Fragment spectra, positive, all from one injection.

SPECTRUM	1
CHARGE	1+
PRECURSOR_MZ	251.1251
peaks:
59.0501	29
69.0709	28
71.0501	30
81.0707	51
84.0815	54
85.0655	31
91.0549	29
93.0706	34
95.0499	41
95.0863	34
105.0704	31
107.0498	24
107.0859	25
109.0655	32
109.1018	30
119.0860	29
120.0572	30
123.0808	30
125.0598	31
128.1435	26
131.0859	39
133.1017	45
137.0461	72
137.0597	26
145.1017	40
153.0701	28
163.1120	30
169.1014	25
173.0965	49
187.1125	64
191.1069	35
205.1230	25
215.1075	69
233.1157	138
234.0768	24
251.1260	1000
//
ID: Precursor loses H2O to 233.1157. Low-mass fragments fit 109.1018 C8H13+, 109.0655 C7H9O+, 107.0859 C8H11+, 95.0863 C7H11+, 95.0499 C6H7O+, 93.0706 C7H9+, 85.0655 C5H9O+, 84.0815 C5H10N+, 81.0707 C6H9+, 71.0501 C4H7O+, 69.0709 C5H9+, 59.0501 C3H7O+. No formula scored well. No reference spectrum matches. Observed at 9.7 min.

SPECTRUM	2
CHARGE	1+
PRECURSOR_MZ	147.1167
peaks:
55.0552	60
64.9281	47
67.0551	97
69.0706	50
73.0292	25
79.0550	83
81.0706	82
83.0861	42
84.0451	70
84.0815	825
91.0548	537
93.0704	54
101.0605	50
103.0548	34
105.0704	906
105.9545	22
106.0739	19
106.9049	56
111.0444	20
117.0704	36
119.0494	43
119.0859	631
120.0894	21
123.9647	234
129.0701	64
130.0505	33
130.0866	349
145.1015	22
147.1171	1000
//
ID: Precursor loses C2H4 to 119.0859, C3H6 to 105.0704, C4H8 to 91.0548. Low-mass fragments fit 119.0859 C9H11+, 105.0704 C8H9+, 93.0704 C7H9+, 91.0548 C7H7+, 81.0706 C6H9+, 79.0550 C6H7+, 69.0706 C5H9+, 67.0551 C5H7+, 55.0552 C4H7+. No formula scored well. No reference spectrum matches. Observed at 9.7 min.

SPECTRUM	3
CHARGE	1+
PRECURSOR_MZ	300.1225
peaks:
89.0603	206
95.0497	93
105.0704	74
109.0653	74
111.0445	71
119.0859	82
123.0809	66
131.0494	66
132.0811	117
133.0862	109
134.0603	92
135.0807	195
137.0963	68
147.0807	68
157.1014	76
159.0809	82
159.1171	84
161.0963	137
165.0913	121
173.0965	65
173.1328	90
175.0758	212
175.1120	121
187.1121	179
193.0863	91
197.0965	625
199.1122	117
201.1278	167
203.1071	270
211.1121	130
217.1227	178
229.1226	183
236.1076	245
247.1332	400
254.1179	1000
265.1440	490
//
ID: Probably not a sample metabolite as such: calcium adduct ion, CaC11H22N3O4+. Estimated probability 0.56. Observed at 9.8 min.

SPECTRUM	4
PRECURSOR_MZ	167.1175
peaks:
55.0188	21
67.0551	25
72.0452	33
79.0550	154 [C6H7+ loss of C3H8N2O]
81.0706	32
82.0659	51 [C5H8N+ loss of C4H7NO]
83.0499	22
91.0549	52 [C7H7+ loss of C2H8N2O]
93.0705	192 [C7H9+ loss of C2H6N2O]
95.0497	33
95.0860	21
97.0654	38
100.0762	1000 [C5H10NO+ loss of C4H5N]
105.0704	162 [C8H9+ loss of CH6N2O]
107.0496	39
107.0860	439 [C8H11+ loss of CH4N2O]
109.0654	46 [C7H9O+ loss of C2H6N2]
111.0446	22
119.0860	32
121.0651	79 [C8H9O+ loss of CH6N2]
121.1016	295
123.0807	33
125.0964	27
125.1075	35
131.0859	204
137.0964	84
139.0755	25
149.0448	69
149.0964	689
150.0906	48
167.1187	60 [C9H15N2O+ (precursor)]
//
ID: Best ion formula, uncertain: C9H15N2O+. Estimated probability 0.59. Observed at 10.1 min.

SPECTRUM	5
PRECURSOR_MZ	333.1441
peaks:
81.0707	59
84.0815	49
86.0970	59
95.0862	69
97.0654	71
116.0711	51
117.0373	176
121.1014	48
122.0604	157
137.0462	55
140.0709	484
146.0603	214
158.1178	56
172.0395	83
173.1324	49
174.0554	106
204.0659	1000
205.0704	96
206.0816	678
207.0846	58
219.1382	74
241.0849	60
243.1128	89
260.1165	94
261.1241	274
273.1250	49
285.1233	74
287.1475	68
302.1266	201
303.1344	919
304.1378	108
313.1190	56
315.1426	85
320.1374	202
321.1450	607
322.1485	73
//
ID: Precursor loses CH2O to 303.1344. Low-mass fragments fit 116.0711 C5H10NO2+, 97.0654 C6H9O+, 95.0862 C7H11+, 86.0970 C5H12N+, 81.0707 C6H9+. Tentative formulas, best first: C17H21N2O5+, score 0.34. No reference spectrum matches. Observed at 10.1 min.

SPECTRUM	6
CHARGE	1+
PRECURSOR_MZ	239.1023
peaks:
56.0504	29
69.0343	36
82.0659	58 [C5H8N+ loss of C6H7NO4]
100.0762	731 [C5H10NO+ loss of C6H5NO3]
125.1077	55 [C7H13N2+ loss of C4H2O4]
135.0920	31
136.0760	32
150.0917	39
151.0869	306 [C8H11N2O+ loss of C3H4O3]
167.1183	147 [C9H15N2O+ loss of C2O3]
179.0818	1000 [C9H11N2O2+ loss of C2H4O2]
180.0660	115 [C9H10NO3+ loss of C2H5NO]
194.0933	29
197.0928	89 [C9H13N2O3+ loss of C2H2O]
221.0950	47
221.1533	26
//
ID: Best ion formula, uncertain: C11H15N2O4+. Estimated probability 0.65. Observed at 10.2 min.

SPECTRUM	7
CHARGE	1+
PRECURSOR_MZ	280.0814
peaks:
57.0709	20
86.0972	79
97.0656	21
120.0813	90 [C8H10N+ loss of C5H4O6]
121.0847	28
149.0237	131 [C8H5O3+ loss of C5H9NO3]
150.0271	38
162.0552	1000 [C9H8NO2+ loss of C4H6O4]
163.0327	63
166.0867	29
177.0551	109 [C10H9O3+ loss of C3H5NO3]
190.0504	164 [C10H8NO3+ loss of C3H6O3]
235.1082	25
262.1444	212
//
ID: Best ion formula, uncertain: C13H14NO6+. Estimated probability 0.51. Observed at 10.4 min.

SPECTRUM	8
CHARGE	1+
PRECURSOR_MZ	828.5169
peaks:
73.0656	27
87.0448	199 [C4H7O2+]
89.0604	1000 [C4H9O2+ (*CCOCCO)]
131.0707	37
133.0863	405 [C6H13O3+ (*CCOCCOCCO)]
177.1126	55 [C8H17O4+ (*CCOCCOCCOCCO)]
//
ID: [M+NH4]+ of C36H74O19, probably OCCOCCOCCOCCOCCOCCOCCOCCOCCOCCOCCOCCOCCOCCOCCOCCOCCOCCO. Likely class: Organooxygen compounds. Estimated probability 0.70. Observed at 10.4 min.
Chance of each structure for C36H74O19 [M+NH4]+: OCCOCCOCCOCCOCCOCCOCCOCCOCCOCCOCCOCCOCCOCCOCCOCCOCCOCCO (0.70); not listed (0.30)

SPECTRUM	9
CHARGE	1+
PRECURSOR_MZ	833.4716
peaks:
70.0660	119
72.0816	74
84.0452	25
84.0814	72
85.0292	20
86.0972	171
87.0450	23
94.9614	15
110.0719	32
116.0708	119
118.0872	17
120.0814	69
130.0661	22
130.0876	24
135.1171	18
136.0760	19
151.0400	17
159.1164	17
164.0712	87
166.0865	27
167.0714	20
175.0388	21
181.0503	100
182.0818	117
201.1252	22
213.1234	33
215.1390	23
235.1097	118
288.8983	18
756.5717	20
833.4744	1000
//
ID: Low-mass fragments fit 135.1171 C10H15+, 130.0876 C6H12NO2+, 130.0661 C9H8N+, 120.0814 C8H10N+, 118.0872 C5H12NO2+, 116.0708 C5H10NO2+, 87.0450 C4H7O2+, 86.0972 C5H12N+, 85.0292 C4H5O2+, 84.0814 C5H10N+, 84.0452 C4H6NO+, 72.0816 C4H10N+, 70.0660 C4H8N+. No formula scored well. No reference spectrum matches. Observed at 10.4 min.

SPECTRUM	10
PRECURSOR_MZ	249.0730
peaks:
67.0552	302 [C5H7+ loss of C6H7NaO5]
71.0500	283 [C4H7O+ loss of C7H7NaO4]
79.0550	323 [C6H7+ loss of C5H7NaO5]
81.0707	631 [C6H9+ loss of C5H5NaO5]
93.0706	689 [C7H9+ loss of C4H5NaO5]
95.0862	807 [C7H11+ loss of C4H3NaO5]
97.0655	318 [C6H9O+ loss of C5H5NaO4]
107.0499	260 [C7H7O+ loss of C4H7NaO4]
107.0861	576 [C8H11+ loss of C3H3NaO5]
109.1018	398 [C8H13+ loss of C3HNaO5]
111.0445	289 [C6H7O2+ loss of C5H7NaO3]
119.0862	304 [C9H11+ loss of C2H3NaO5]
121.1017	647 [C9H13+ loss of C2HNaO5]
131.0860	554 [C10H11+ loss of CH3NaO5]
133.1015	719
135.1172	669
137.0461	836 [C4H9O5+ loss of C7H5Na]
137.0600	638 [C8H9O2+ loss of C3H5NaO3]
145.1016	278
149.0966	335
153.1278	512
157.1016	248
159.0811	490
159.1176	250
161.0965	920
167.1072	442
171.0654	322 [C8H11O4+ loss of C3H3NaO]
177.0916	274
185.1332	372
187.0756	595
189.0912	431
195.1022	283
203.1440	353
231.1012	1000
231.1395	993
249.0737	445 [C11H14NaO5+ (precursor)]
//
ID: C11H14NaO5+; most likely C11H14O5 as [M+Na]+. No structure assigned. Another ion of the same compound would help confirm this. Estimated probability 0.70. Observed at 10.5 min.

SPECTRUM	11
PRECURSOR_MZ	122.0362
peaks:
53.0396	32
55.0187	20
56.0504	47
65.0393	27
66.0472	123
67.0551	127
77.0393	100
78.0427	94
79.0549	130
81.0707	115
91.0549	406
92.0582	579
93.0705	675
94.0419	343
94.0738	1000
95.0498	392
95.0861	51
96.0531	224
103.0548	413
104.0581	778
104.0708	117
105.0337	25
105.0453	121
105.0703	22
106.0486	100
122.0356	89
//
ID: Precursor loses CO to 94.0419. Low-mass fragments fit 77.0393 C6H5+, 67.0551 C5H7+. No formula scored well. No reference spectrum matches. Observed at 10.5 min.

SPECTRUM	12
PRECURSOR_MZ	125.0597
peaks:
53.0395	8
54.0348	96
55.0189	114 [C3H3O+ loss of C4H6O]
55.0552	393 [C4H7+ loss of C3H2O2]
57.0344	17 [C3H5O+ loss of C4H4O]
65.0393	8
67.0551	70 [C5H7+ loss of C2H2O2]
69.0344	343 [C4H5O+ loss of C3H4O]
69.0707	125 [C5H9+ loss of C2O2]
79.0188	9
79.0550	280 [C6H7+ loss of CH2O2]
81.0341	18 [C5H5O+ loss of C2H4O]
81.0706	177 [C6H9+ loss of CO2]
83.0499	128 [C5H7O+ loss of C2H2O]
83.0862	110
84.0450	24
91.0551	36
95.0499	24 [C6H7O+ loss of CH2O]
97.0291	79 [C5H5O2+ loss of C2H4]
97.0403	37
97.0654	283 [C6H9O+ loss of CO]
97.1018	134
105.0705	22
107.0498	83 [C7H7O+ loss of H2O]
107.0860	215
125.0601	1000 [C7H9O2+ (precursor)]
//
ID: C7H9O2+; most likely C7H8O2 as [M+H]+. No structure assigned. Estimated probability 0.73. Observed at 10.7 min.

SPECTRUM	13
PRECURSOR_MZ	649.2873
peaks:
112.1126	55 [C7H14N+]
116.0713	53 [C5H10NO2+]
140.0709	125 [C7H10NO2+]
166.0865	159 [C9H12NO2+]
169.1341	201 [C9H17N2O+]
197.1291	118 [C10H17N2O2+]
204.0660	175 [C11H10NO3+]
206.0815	106 [C11H12NO3+]
213.1602	1000 [C11H21N2O2+]
214.1637	212
241.1552	353 [C12H21N2O3+]
242.1585	81
257.1285	85 [C15H17N2O2+]
279.1708	64 [C15H23N2O3+]
287.1396	198 [C16H19N2O3+]
293.0934	68 [C17H13N2O3+]
303.1347	163 [C16H19N2O4+]
305.1503	929 [C16H21N2O4+]
313.1191	123 [C17H17N2O4+]
331.1307	57 [C17H19N2O5+]
337.1201	98 [C19H17N2O4+]
338.1270	52
345.1449	65 [C18H21N2O5+]
418.1773	144 [C24H24N3O4+]
430.1760	65
435.1799	65 [C21H27N2O8+]
436.1894	61 [C24H26N3O5+]
458.1727	208 [C26H24N3O5+ loss of C8H17NO4]
476.1828	718 [C26H26N3O6+ loss of C8H15NO3]
477.1903	586 [C23H29N2O9+ loss of C11H12N2]
478.1980	189 [C26H28N3O6+ loss of C8H13NO3]
490.1981	114 [C27H28N3O6+ loss of C7H13NO3]
508.2093	150 [C27H30N3O7+ loss of C7H11NO2]
575.2519	63 [C31H35N4O7+ loss of C3H6O2]
599.2514	175 [C33H35N4O7+ loss of CH6O2]
617.2618	661 [C33H37N4O8+ loss of CH4O]
//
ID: Best ion formula, uncertain: C34H41N4O9+. Another ion of the same compound would help confirm this. Estimated probability 0.68. Observed at 10.9 min.

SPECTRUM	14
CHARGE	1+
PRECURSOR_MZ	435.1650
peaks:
57.0345	85 [C3H5O+]
70.0660	66
75.0449	111 [C3H7O2+]
81.0707	56 [C6H9+]
86.0971	41
93.0553	178 [C3H9O3+]
93.0707	51 [C7H9+]
95.0862	62 [C7H11+]
97.0655	74 [C6H9O+]
105.0343	62 [C7H5O+]
107.0498	121 [C7H7O+]
107.0863	46 [C8H11+]
109.1020	44 [C8H13+]
119.0863	43 [C9H11+]
121.0290	139 [C7H5O2+]
121.1014	50 [C9H13+]
124.0398	362
125.0432	38
125.0966	41 [C8H13O+]
132.0449	116
133.1016	46 [C10H13+]
147.1171	39
167.0708	562 [C9H11O3+]
173.0604	59 [C11H9O2+]
175.0756	38
181.0501	1000 [C9H9O4+]
187.0760	138 [C12H11O2+]
189.0550	36
201.0558	76 [C12H9O3+]
205.0865	59 [C12H13O3+]
221.0816	63 [C12H13O4+]
233.0813	467 [C13H13O4+]
245.0807	39
310.1299	89
355.1180	70 [C20H19O6+ loss of C2H8O3]
417.1555	59 [C22H25O8+ loss of H2O]
//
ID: C22H27O9+; most likely C22H26O9 as [M+H]+. No structure assigned. Estimated probability 0.86. Observed at 11.2 min.
Chance of each structure for C22H26O9 [M+H]+: Ciwujiatone, COc1cc(C(=O)C2COC(c3cc(OC)c(O)c(OC)c3)C2CO)cc(OC)c1O (0.50); not listed (0.50)

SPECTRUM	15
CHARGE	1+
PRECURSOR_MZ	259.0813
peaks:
67.0551	322 [C5H7+ loss of C6H8O7]
81.0707	543 [C6H9+ loss of C5H6O7]
83.0135	340 [C4H3O2+ loss of C7H12O5]
85.0655	335 [C5H9O+ loss of C6H6O6]
93.0706	464 [C7H9+ loss of C4H6O7]
95.0862	1000 [C7H11+ loss of C4H4O7]
97.0655	167 [C6H9O+ loss of C5H6O6]
107.0861	441 [C8H11+ loss of C3H4O7]
109.1017	481 [C8H13+ loss of C3H2O7]
111.0810	203 [C7H11O+ loss of C4H4O6]
119.0861	188 [C9H11+ loss of C2H4O7]
121.0653	596 [C8H9O+ loss of C3H6O6]
121.1016	894
123.0809	236 [C8H11O+ loss of C3H4O6]
123.1173	173
125.0237	505 [C6H5O3+ loss of C5H10O4]
125.0964	176 [C8H13O+ loss of C3H2O6]
131.0859	195
135.1172	371
139.0757	391 [C8H11O2+ loss of C3H4O5]
145.1015	155
149.0601	315 [C9H9O2+ loss of C2H6O5]
153.0186	591 [C7H5O4+ loss of C4H10O3]
157.0863	521 [C8H13O3+ loss of C3H2O4]
163.1485	170
167.0707	293 [C9H11O3+ loss of C2H4O4]
177.1643	612
181.0137	513 [C8H5O5+ loss of C3H10O2]
183.1022	237
187.1487	570
195.0658	543 [C10H11O4+ loss of CH2O2 + H2O]
195.1385	204
199.0243	314 [C8H7O6+ loss of C3H8O]
205.1593	277
213.0763	234 [C10H13O5+ loss of CH2O2]
223.1698	165
//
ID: Best ion formula, uncertain: C11H15O7+. Estimated probability 0.74. Observed at 11.6 min.

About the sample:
Organism: Mus musculus
Acquired on: Q-Exactive
Study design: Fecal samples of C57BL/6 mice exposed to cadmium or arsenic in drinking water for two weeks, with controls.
Time: 2 weeks exposure
Method: nanoLC Q-Exactive positive DDA
Material: feces
Strain: C57BL/6
Medium: drinking water
Dataset: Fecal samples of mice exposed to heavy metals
